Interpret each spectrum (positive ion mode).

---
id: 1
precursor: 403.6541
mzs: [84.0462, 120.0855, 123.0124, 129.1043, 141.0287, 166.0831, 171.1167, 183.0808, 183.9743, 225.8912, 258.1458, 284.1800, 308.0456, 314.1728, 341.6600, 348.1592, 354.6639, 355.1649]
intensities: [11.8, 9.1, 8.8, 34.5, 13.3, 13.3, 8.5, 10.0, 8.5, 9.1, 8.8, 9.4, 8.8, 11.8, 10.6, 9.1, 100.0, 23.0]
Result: Fragments with one fitting formula: 171.1167 C13H15+, 141.0287 C5H5N2O3+. Retention 135 s.

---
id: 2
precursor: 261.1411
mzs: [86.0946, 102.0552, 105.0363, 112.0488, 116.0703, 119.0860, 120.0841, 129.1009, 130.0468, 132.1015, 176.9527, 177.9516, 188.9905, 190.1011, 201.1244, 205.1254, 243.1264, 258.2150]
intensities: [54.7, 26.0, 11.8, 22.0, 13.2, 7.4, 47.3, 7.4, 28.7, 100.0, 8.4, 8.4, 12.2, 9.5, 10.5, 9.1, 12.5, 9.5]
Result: Fragments with one fitting formula: 119.0860 C9H11+. Retention 143 s.

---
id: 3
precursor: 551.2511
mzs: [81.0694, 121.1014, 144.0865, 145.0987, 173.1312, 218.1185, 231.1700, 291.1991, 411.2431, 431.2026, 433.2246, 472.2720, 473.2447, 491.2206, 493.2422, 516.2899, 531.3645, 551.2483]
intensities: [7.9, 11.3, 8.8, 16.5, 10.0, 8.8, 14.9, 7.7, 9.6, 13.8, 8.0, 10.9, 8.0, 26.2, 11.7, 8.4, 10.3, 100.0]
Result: Fragments with one fitting formula: 121.1014 C9H13+, 81.0694 C6H9+. Retention 303 s.

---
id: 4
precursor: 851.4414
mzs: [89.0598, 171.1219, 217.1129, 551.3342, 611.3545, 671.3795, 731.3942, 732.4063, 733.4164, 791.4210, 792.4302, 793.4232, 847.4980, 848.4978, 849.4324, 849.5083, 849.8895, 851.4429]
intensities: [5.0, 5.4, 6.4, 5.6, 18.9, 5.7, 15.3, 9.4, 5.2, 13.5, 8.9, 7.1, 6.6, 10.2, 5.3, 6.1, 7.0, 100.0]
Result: Neutral losses: C2H4O2 to 791.4210, C6H12O6 to 671.3795. Best ion formula, uncertain: C42H68NaO16+. Retention 406 s.

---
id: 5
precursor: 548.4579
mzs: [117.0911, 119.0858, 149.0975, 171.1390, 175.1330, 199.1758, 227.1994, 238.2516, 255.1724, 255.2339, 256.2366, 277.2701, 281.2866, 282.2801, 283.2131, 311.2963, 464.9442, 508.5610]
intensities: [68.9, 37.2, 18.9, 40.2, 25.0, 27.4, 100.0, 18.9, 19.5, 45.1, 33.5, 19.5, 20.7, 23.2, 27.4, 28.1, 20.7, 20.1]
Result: Fragments with one fitting formula: 119.0858 C9H11+, 117.0911 C6H13O2+. Retention 530 s.

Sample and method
Organism: Homo sapiens
Acquired on: maXis impact HD
Study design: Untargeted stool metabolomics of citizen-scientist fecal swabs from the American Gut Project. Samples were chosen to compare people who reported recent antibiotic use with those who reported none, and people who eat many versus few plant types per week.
Extract: 90% ethanol-water
Method: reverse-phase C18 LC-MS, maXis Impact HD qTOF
Material: stool (fecal swab)
Title: American Gut Phase 1 - Metabolomics
MassIVE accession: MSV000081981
